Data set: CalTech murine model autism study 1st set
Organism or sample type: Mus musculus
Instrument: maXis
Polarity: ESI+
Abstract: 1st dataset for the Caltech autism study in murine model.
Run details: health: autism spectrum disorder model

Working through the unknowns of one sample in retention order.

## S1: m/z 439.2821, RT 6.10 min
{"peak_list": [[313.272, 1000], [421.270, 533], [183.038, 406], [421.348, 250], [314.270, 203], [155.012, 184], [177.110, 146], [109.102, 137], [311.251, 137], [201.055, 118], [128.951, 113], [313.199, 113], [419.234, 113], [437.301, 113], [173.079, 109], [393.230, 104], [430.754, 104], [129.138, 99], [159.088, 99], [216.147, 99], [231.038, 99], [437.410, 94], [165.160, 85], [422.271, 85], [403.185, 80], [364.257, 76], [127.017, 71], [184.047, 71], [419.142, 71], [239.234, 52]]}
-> Ion C21H44O7P+, likely [M+H]+ of C21H43O7P; structure open.

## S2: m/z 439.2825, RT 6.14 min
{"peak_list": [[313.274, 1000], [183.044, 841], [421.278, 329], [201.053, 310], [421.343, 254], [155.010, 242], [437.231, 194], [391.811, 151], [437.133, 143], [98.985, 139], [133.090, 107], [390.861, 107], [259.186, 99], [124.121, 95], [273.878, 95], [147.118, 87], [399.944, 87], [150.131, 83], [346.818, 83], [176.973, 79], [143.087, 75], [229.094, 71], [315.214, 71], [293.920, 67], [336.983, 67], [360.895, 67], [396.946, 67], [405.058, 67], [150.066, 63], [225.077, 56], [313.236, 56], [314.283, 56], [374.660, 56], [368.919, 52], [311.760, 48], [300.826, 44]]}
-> Best ion formula, uncertain: C21H44O7P+.

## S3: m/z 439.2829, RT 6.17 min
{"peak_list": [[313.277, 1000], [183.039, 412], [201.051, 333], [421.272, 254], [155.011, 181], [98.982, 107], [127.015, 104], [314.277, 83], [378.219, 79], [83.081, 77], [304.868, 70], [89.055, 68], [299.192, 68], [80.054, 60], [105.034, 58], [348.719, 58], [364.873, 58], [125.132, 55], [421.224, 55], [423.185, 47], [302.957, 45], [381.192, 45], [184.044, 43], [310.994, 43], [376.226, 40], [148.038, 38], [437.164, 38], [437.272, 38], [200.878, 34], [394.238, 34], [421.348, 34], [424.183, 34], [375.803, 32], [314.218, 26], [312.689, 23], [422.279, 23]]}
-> Ion formula C21H44O7P+; adduct and structure open. A better scan would help confirm this.

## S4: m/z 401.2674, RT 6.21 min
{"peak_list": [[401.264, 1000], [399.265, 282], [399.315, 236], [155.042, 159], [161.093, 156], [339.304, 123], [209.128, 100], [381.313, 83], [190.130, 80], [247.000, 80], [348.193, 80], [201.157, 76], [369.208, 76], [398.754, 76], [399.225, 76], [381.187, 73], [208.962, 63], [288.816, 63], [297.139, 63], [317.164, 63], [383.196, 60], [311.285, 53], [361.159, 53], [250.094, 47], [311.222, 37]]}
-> Best ion formula, uncertain: C23H38NaO4+. Another ion of the same compound would help confirm this.

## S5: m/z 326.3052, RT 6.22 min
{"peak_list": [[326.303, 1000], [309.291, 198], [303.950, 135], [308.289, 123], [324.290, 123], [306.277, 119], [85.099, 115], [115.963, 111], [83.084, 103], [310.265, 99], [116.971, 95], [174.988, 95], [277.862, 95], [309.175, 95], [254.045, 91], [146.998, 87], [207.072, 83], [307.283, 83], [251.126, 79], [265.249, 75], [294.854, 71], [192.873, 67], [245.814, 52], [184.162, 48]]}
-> Ion formula C20H40NO2+; adduct and structure open.

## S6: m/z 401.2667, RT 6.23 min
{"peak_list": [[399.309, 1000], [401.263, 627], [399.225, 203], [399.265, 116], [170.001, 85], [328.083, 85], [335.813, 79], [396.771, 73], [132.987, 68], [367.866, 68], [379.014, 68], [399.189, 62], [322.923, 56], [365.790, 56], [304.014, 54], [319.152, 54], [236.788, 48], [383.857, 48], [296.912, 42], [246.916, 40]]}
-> Best ion formula, uncertain: C23H38NaO4+. Another ion of the same compound would help confirm this. Much of the strong signal is not assigned to this ion.

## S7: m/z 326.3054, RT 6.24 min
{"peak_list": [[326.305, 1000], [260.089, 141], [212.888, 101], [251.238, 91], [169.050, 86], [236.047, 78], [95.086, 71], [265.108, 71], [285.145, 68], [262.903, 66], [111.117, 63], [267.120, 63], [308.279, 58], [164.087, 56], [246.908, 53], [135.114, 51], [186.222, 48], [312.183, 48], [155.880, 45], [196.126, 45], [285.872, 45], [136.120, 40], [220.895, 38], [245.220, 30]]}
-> Ion formula C20H40NO2+; adduct and structure open.

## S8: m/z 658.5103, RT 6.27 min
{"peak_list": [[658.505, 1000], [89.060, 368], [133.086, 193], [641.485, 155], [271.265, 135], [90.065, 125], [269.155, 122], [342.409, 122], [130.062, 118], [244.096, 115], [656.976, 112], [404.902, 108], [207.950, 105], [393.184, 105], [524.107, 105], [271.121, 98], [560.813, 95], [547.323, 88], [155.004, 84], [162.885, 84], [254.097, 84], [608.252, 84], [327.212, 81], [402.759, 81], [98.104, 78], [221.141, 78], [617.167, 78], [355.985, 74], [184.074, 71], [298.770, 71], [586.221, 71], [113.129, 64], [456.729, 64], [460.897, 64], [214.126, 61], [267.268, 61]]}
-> Best ion formula, uncertain: C33H72NO11+.

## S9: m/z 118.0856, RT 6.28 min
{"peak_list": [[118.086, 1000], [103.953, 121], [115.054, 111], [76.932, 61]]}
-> Ion formula C5H12NO2+; adduct and structure open. A better scan would help confirm this.

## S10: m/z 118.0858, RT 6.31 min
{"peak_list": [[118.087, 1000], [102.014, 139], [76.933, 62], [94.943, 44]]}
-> Best ion formula, uncertain: C5H12NO2+.

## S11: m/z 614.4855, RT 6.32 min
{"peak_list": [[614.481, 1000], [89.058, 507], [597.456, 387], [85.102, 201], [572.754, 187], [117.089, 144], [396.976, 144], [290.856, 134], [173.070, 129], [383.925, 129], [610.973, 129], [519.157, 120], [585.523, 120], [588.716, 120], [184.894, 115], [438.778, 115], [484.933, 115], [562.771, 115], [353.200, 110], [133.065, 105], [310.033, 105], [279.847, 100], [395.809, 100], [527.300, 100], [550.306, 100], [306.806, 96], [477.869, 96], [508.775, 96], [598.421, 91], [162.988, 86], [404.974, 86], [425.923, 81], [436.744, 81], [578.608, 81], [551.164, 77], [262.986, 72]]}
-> Best ion formula, uncertain: C31H68NO10+. A better scan would help confirm this. Much of the strong signal is not assigned to this ion.

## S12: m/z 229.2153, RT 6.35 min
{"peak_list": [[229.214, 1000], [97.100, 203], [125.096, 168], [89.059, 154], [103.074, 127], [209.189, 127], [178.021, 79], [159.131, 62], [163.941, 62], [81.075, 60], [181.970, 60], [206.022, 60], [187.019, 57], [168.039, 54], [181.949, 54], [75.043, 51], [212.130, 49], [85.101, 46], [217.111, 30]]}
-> Ion formula C14H29O2+; adduct and structure open. A better scan would help confirm this.

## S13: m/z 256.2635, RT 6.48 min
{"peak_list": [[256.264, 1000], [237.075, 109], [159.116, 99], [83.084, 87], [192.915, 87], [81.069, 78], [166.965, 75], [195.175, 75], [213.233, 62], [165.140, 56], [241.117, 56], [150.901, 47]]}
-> Best ion formula, uncertain: C16H34NO+. A better scan would help confirm this.

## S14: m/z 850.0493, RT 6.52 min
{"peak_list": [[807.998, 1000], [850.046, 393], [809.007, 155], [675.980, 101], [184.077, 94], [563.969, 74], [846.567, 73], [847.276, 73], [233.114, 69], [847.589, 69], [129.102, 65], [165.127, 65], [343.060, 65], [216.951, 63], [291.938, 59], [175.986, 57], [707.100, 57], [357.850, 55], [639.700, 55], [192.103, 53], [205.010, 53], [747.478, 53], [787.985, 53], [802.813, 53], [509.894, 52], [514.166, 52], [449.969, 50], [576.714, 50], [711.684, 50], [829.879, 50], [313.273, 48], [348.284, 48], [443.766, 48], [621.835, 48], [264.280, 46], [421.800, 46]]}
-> Small ions: 165.127 C11H17O+, 129.102 C6H13N2O+. Formula: undetermined. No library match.

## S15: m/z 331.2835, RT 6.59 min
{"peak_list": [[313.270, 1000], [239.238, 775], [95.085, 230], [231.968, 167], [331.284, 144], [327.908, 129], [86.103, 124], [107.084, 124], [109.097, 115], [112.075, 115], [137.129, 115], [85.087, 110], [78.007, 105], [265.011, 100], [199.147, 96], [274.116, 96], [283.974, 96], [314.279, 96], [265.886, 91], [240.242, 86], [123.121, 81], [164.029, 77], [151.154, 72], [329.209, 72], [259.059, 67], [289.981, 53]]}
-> Ion C19H39O4+, likely [M+H]+ of C19H38O4; structure open.
